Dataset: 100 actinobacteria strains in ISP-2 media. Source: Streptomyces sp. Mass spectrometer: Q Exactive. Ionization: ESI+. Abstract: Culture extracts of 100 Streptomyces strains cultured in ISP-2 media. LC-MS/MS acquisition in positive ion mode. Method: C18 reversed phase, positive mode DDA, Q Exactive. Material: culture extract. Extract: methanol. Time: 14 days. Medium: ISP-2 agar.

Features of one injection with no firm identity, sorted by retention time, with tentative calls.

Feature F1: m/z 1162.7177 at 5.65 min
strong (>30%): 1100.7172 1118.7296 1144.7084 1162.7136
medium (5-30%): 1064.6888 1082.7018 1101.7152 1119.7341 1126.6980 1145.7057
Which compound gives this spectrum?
Mass differences fit H2O to 1144.7084, 2 H2O to 1126.6980, CO2 to 1118.7296. Formula: undetermined. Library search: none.

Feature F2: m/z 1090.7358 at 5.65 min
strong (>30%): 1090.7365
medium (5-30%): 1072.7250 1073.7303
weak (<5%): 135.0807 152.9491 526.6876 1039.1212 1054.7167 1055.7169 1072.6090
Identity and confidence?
Mass differences fit H2O to 1072.7250, 2 H2O to 1054.7167. Formula: undetermined. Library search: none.

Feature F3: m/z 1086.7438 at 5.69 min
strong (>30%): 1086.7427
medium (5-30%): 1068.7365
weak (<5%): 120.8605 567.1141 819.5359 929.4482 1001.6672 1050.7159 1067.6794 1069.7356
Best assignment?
Mass differences fit H2O to 1068.7365. Formula: undetermined. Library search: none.

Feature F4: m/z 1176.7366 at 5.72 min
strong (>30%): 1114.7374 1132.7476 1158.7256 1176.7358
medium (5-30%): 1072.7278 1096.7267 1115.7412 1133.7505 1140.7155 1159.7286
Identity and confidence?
Mass differences fit H2O to 1158.7256, 2 H2O to 1140.7155, CO2 to 1132.7476. Formula: undetermined. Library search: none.

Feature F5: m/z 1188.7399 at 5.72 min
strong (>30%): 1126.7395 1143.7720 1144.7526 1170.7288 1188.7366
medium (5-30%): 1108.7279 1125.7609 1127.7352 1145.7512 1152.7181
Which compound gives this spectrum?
Mass differences fit H2O to 1170.7288, 2 H2O to 1152.7181, CO2 to 1144.7526. Formula: undetermined. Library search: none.

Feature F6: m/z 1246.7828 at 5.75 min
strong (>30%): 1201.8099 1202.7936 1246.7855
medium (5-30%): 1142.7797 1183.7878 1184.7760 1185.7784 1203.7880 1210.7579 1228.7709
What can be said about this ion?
Mass differences fit H2O to 1228.7709, CO2 to 1202.7936. Formula: undetermined. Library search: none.

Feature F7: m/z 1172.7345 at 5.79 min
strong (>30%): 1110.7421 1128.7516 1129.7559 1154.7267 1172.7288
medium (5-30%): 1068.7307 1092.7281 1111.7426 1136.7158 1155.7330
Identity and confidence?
Mass differences fit H2O to 1154.7267, 2 H2O to 1136.7158. Formula: undetermined. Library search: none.

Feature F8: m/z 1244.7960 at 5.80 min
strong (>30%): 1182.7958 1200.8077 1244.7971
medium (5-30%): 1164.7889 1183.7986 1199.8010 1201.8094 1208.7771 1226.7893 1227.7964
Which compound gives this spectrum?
Mass differences fit H2O to 1226.7893, 2 H2O to 1208.7771, CO2 to 1200.8077. Formula: undetermined. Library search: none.

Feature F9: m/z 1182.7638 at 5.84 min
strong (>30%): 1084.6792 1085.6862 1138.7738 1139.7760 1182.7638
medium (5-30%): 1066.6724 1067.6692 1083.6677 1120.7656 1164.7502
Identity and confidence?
Mass differences fit H2O to 1164.7502, CO2 to 1138.7738. Formula: undetermined. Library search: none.

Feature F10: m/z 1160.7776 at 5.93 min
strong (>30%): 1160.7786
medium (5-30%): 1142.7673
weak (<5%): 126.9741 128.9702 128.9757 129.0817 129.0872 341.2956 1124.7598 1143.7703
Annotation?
Mass differences fit H2O to 1142.7673, 2 H2O to 1124.7598. Formula: undetermined. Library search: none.

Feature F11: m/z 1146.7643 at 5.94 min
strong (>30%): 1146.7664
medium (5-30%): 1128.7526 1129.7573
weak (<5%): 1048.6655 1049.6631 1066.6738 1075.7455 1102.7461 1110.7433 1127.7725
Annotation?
Mass differences fit H2O to 1128.7526, 2 H2O to 1110.7433. Formula: undetermined. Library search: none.

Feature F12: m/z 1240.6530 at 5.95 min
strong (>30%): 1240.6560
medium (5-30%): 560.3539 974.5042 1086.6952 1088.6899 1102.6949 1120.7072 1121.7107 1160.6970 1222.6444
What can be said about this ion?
Mass differences fit H2O to 1222.6444. Formula: undetermined. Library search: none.

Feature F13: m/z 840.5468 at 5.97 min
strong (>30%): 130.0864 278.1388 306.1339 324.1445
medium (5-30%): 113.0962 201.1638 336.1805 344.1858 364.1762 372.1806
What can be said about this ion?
Formula: undetermined. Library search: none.

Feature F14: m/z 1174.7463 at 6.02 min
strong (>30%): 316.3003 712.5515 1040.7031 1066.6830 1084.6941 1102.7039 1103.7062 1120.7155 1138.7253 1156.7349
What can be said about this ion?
Mass differences fit H2O to 1156.7349, 2 H2O to 1138.7253, 3 H2O to 1120.7155. Formula: undetermined. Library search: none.

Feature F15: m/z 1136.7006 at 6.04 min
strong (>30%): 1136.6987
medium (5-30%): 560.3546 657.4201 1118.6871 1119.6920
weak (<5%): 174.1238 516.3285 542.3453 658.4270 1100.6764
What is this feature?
Mass differences fit H2O to 1118.6871, 2 H2O to 1100.6764. Formula: undetermined. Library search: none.

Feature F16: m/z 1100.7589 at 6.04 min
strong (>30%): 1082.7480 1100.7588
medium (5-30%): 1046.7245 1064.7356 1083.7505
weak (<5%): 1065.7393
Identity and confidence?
Mass differences fit H2O to 1082.7480, 2 H2O to 1064.7356, 3 H2O to 1046.7245. Formula: undetermined. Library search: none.

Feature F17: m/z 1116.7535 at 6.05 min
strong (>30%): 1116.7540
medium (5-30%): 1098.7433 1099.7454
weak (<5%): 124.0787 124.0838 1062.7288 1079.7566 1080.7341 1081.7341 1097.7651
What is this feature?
Mass differences fit H2O to 1098.7433, 2 H2O to 1080.7341. Formula: undetermined. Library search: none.

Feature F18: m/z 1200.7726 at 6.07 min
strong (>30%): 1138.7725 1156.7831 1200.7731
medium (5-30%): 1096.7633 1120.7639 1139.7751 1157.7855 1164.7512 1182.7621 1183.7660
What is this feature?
Mass differences fit H2O to 1182.7621, 2 H2O to 1164.7512, CO2 to 1156.7831. Formula: undetermined. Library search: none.

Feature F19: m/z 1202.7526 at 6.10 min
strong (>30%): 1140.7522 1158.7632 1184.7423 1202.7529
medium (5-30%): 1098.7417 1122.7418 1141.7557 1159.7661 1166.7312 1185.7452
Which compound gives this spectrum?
Best ion formula, uncertain: C61H108N3O20+. Confidence 0.54.
Assigned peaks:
- 1098.7417 = C58H104N3O16+
- 1122.7418 = C60H104N3O16+ (loss of CH4O4)
- 1140.7522 = C60H106N3O17+ (loss of CH2O3)
- 1158.7632 = C60H108N3O18+ (loss of CO2)
- 1166.7312 = C61H104N3O18+ (loss of 2 H2O)
- 1184.7423 = C61H106N3O19+ (loss of H2O)
- 1202.7529 = C61H108N3O20+ precursor

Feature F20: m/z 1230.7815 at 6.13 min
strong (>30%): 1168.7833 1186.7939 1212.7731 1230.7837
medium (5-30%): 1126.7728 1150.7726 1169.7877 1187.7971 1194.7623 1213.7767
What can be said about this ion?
Tentatively Malolactomycin A, CN=C(NC)NCCCCCC=C(C)CC(C)C1OC(=O)C(C)C(O)C(C)=CCC(O)C(C)C(O)CC(O)C(C)C(O)CCC(C)C(O)CC2(O)OC(CC(OC(=O)CC(=O)O)CC(O)CC(O)CC(O)C(C)C(O)C=CC=CC1C)CC(O)C2O or a related isomer (C63H111N3O20, [M+H]+). Confidence 0.51.
Ranked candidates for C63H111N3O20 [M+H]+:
- Malolactomycin A, CN=C(NC)NCCCCCC=C(C)CC(C)C1OC(=O)C(C)C(O)C(C)=CCC(O)C(C)C(O)CC(O)C(C)C(O)CCC(C)C(O)CC2(O)OC(CC(OC(=O)CC(=O)O)CC(O)CC(O)CC(O)C(C)C(O)C=CC=CC1C)CC(O)C2O: 0.28
- Malolactomycin B, CN=C(NC)NCCCCCC=C(C)CC(C)C1OC(=O)C(C)C(O)C(C)=CCC(O)C(C)C(O)CC(O)C(C)C(O)CCC(C)C(O)CC2(O)OC(CC(O)CC(OC(=O)CC(=O)O)CC(O)CC(O)C(C)C(O)C=CC=CC1C)CC(O)C2O: 0.11
- CN=C(NC)NCCCCC=C(C)CC(C)C1OC(=O)C(C)C(O)C(C)=CCC(O)C(C)C(O)CC(O)C(C)C(O)CCCC(C)C(O)CC2(O)OC(CC(OC(=O)CC(=O)O)CC(O)CC(O)CC(O)C(C)C(O)C=CC=CC1C)CC(O)C2O: 0.06
- Antibiotic RK 634, CN=C(NC)NCCCCCC=C(C)CC(C)C1OC(=O)C(C)C(O)C(C)=CCC(O)C(C)C(O)CC(O)C(C)C(O)CCC(C)C(O)CC2OC(CC(OC(=O)CC(=O)O)CC(O)CC(O)C(O)C(C)C(O)C(O)C=CC=CC1C)CC(O)C2O: 0.03
- not listed: 0.52
Assigned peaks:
- 1126.7728 = C60H108N3O16+
- 1150.7726 = C62H108N3O16+ (loss of CH4O4)
- 1168.7833 = C62H110N3O17+ (loss of CH2O3)
- 1186.7939 = C62H112N3O18+ (loss of CO2)
- 1194.7623 = C63H108N3O18+ (loss of 2 H2O)
- 1212.7731 = C63H110N3O19+ (loss of H2O)
- 1230.7837 = C63H112N3O20+ precursor

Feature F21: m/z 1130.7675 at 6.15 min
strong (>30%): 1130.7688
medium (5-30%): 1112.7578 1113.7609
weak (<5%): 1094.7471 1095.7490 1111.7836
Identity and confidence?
Mass differences fit H2O to 1112.7578, 2 H2O to 1094.7471. Formula: undetermined. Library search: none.

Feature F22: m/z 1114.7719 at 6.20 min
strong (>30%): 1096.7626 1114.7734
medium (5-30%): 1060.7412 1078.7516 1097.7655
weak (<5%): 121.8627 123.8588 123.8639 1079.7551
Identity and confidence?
Mass differences fit H2O to 1096.7626, 2 H2O to 1078.7516, 3 H2O to 1060.7412. Formula: undetermined. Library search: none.

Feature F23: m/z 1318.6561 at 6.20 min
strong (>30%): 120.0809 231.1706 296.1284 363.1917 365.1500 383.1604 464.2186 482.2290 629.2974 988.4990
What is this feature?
Low-mass fragments fit 120.0809 C8H10N+. Commonly read as 120.0809 (phenylalanine immonium), though other structures fit. Formula: undetermined. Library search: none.

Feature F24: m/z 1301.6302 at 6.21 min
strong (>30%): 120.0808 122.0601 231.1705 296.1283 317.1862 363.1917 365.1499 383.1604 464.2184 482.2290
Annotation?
Low-mass fragments fit 120.0808 C8H10N+. Commonly read as 120.0808 (phenylalanine immonium), though other structures fit. Formula: undetermined. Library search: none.

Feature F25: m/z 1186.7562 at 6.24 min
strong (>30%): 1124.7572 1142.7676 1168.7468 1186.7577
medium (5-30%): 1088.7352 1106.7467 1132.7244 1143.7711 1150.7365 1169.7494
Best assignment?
Mass differences fit H2O to 1168.7468, 2 H2O to 1150.7365, CO2 to 1142.7676, 3 H2O to 1132.7244. Formula: undetermined. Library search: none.

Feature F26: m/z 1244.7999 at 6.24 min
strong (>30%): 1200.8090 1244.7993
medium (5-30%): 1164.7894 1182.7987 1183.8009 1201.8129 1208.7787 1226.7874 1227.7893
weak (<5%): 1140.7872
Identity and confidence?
Mass differences fit H2O to 1226.7874, 2 H2O to 1208.7787, CO2 to 1200.8090. Formula: undetermined. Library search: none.

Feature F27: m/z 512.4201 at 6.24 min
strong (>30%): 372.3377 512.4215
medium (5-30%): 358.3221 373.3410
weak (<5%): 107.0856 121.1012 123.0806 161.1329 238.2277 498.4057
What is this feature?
Low-mass fragments fit 123.0806 C8H11O+, 121.1012 C9H13+. Ranked ion formulas (unconfirmed): C32H54N3O2+ (86% of fragment height). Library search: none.

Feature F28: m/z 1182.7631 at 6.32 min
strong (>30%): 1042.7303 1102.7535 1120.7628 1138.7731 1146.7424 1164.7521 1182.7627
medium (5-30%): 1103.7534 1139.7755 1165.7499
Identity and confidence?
Mass differences fit H2O to 1164.7521, 2 H2O to 1146.7424, CO2 to 1138.7731. Formula: undetermined. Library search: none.

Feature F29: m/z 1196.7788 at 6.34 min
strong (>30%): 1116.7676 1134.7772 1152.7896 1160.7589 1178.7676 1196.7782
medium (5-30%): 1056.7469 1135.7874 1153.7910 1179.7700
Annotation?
Mass differences fit H2O to 1178.7676, 2 H2O to 1160.7589, CO2 to 1152.7896. Formula: undetermined. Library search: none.

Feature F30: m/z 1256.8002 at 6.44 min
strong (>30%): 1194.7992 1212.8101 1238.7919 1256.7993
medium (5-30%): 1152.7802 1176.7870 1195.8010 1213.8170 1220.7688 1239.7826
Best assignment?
Mass differences fit H2O to 1238.7919, CO2 to 1212.8101. Formula: undetermined. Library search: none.

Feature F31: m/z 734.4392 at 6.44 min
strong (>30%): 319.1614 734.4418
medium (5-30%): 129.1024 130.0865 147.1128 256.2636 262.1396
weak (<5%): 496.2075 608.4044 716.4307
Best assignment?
Low-mass fragments fit 147.1128 C6H15N2O2+, 130.0865 C6H12NO2+, 129.1024 C6H13N2O+. Formula: undetermined. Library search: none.

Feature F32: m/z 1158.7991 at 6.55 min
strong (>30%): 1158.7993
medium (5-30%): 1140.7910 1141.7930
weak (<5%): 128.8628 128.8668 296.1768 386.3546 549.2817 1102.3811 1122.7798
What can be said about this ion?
Mass differences fit H2O to 1140.7910, 2 H2O to 1122.7798. Formula: undetermined. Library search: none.

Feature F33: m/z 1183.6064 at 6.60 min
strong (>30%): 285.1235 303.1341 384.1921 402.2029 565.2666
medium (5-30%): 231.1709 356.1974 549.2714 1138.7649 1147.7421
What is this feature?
Formula: undetermined. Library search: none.

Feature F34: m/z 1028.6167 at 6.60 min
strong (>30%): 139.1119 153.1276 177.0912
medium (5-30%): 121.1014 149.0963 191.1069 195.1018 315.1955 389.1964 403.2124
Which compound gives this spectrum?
Tentatively Efomycin G, CCC1C(C)OC(O)(C(C)C(O)C(C)C2OC(=O)C=CC=CC(C)C(C(C)C(O)C(C)C3(O)CC(OC4CC(O)C(O)C(C)O4)C(C)C(C)O3)OC(=O)C=CC=CC2C)CC1OC1CC(O)C(O)C(C)O1 or a related isomer (C53H86O18, [M+NH4]+). Likely class: Macrolides and analogues. Confidence 0.52.
Ranked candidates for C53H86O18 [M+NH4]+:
- Efomycin G, CCC1C(C)OC(O)(C(C)C(O)C(C)C2OC(=O)C=CC=CC(C)C(C(C)C(O)C(C)C3(O)CC(OC4CC(O)C(O)C(C)O4)C(C)C(C)O3)OC(=O)C=CC=CC2C)CC1OC1CC(O)C(O)C(C)O1: 0.26
- CCC1C(C)OC(O)(C(C)C(O)C(C)C2OC(=O)C=CC=CC(C)C(C(C)C(O)C(C)C3(O)CC(OC4CC(O)C(O)C(C)O4)C(CC)C(C)O3)OC(=O)C=CC=CC2C)CC1OC1CC(O)C(O)CO1: 0.05
- not listed: 0.69
Assigned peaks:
- 121.1014 = C9H13+
- 139.1119 = C9H15O+
- 149.0963 = C10H13O+
- 153.1276 = C10H17O+
- 177.0912 = C11H13O2+
- 191.1069 = C12H15O2+
- 195.1018 = C11H15O3+
- 315.1955 = C20H27O3+
- 389.1964 = C22H29O6+
- 403.2124 = C23H31O6+
